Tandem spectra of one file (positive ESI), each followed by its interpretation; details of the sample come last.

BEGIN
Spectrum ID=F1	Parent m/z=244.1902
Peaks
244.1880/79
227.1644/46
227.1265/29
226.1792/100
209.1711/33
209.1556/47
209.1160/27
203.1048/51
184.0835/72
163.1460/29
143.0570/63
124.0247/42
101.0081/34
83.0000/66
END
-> Losses from the precursor: NH3 to 227.1644. tR 3.1 min.

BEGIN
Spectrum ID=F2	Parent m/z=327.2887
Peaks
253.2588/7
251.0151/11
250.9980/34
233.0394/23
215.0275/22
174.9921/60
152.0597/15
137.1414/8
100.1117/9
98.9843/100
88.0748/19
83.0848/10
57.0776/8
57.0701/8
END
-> Small ions: 100.1117 C6H14N+, 83.0848 C6H11+, 57.0701 C4H9+. tR 3.1 min.

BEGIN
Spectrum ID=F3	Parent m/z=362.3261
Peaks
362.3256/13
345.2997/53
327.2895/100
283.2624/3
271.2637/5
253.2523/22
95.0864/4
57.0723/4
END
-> Losses from the precursor: NH3 to 345.2997, H2O + NH3 to 327.2895. Likely the lipid MG 17:0 (C20H40O4, [M+NH4]+). (p = 0.83). tR 3.1 min.

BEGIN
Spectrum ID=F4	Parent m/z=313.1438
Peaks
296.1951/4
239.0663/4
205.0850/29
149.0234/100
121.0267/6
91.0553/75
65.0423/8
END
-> Likely Benzyl butyl phthalate, CCCCOC(=O)c1ccccc1C(=O)OCc1ccccc1 or a close isomer (C19H20O4, [M+H]+). Class: Benzene and substituted derivatives. (p = 0.81). tR 3.1 min.
Structure candidates for C19H20O4 [M+H]+, most likely first: 0.45 Benzyl butyl phthalate, CCCCOC(=O)c1ccccc1C(=O)OCc1ccccc1 | 0.55 none of these

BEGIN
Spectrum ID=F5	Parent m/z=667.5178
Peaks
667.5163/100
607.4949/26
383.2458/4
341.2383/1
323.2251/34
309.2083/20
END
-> Candidate ion formulas, none certain: C36H77O6P2+ (97% of fragment height). tR 3.1 min.

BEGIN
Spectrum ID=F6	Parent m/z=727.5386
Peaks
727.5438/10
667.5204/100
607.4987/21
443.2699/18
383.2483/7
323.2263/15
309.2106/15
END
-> Losses from the precursor: C2H4O2 to 667.5204. Candidate ion formulas, none certain: C40H76N2O7P+ (100% of fragment height). tR 3.2 min.

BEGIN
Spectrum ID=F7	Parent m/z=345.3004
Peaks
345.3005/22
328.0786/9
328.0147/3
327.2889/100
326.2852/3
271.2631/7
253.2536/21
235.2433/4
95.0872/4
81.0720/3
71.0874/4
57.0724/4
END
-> Likely formula C20H40O4 ([M+H]+, ion C20H41O4+). This scan alone may not settle the call. (p = 0.85). tR 3.2 min.

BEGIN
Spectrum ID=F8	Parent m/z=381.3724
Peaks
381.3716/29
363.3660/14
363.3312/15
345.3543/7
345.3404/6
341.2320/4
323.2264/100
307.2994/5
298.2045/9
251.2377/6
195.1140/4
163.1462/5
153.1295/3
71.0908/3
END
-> Ion formula probably C25H49O2+. tR 3.2 min.

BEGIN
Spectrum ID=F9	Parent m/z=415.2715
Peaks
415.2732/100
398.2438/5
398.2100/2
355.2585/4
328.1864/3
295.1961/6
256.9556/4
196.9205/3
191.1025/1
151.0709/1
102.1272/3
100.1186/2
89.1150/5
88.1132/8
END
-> Small ions: 102.1272 C6H16N+, 88.1132 C5H14N+. tR 3.3 min.

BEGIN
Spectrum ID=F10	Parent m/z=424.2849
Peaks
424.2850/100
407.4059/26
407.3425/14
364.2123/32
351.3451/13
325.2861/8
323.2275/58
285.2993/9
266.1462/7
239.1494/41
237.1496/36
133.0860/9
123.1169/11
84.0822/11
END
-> Small ions: 123.1169 C9H15+. tR 3.3 min.

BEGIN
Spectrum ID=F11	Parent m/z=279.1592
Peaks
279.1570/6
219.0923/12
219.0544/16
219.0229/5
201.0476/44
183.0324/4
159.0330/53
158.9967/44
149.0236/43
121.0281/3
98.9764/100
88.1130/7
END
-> Ion formula probably C16H23O4+. Possibly formed in the source. Much of the strong signal is not assigned to this ion. tR 3.3 min.

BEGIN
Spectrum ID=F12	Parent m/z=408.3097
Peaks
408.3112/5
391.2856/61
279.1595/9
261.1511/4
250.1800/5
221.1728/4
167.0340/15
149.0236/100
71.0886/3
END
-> Losses from the precursor: NH3 to 391.2856. Likely formula C24H38O4 ([M+NH4]+, ion C24H42NO4+). Class: Benzene and substituted derivatives. (p = 0.87). tR 3.3 min.
Structure candidates for C24H38O4 [M+NH4]+, most likely first: 0.30 Bis(2-ethylhexyl) terephthalate, CCCCC(CC)COC(=O)c1ccc(C(=O)OCC(CC)CCCC)cc1 | 0.09 bis(2-ethylhexyl) benzene-1,3-dicarboxylate, CCCCC(CC)COC(=O)c1cccc(C(=O)OCC(CC)CCCC)c1 | 0.06 dioctyl benzene-1,4-dicarboxylate, CCCCCCCCOC(=O)c1ccc(C(=O)OCCCCCCCC)cc1 | 0.04 bis(6-methylheptyl) benzene-1,3-dicarboxylate, CC(C)CCCCCOC(=O)c1cccc(C(=O)OCCCCCC(C)C)c1 | 0.04 dioctyl benzene-1,3-dicarboxylate, CCCCCCCCOC(=O)c1cccc(C(=O)OCCCCCCCC)c1 | 0.47 none of these

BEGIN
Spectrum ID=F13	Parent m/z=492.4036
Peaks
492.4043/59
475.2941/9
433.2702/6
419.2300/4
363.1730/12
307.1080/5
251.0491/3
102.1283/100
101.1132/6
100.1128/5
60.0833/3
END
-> Ion formula probably C30H54NO4+. This spectrum alone may not be enough to confirm it. (p = 0.67). tR 3.4 min.

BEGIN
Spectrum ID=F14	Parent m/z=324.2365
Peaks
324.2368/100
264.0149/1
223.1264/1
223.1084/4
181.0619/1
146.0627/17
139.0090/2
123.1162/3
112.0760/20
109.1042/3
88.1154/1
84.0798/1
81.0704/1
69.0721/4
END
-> Small ions: 123.1162 C9H15+, 81.0704 C6H9+. Candidate ion formulas, none certain: C19H34NOS+ (50% of fragment height). tR 3.4 min.

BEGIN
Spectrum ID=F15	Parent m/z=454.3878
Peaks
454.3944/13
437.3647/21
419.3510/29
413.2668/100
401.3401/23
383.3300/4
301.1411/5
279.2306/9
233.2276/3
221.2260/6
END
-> Losses from the precursor: H2O + NH3 to 419.3510. Ion formula probably C27H52NO4+. Much of the strong signal is not assigned to this ion. tR 3.5 min.

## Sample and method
Sample metadata: run type: pooled QC
Study: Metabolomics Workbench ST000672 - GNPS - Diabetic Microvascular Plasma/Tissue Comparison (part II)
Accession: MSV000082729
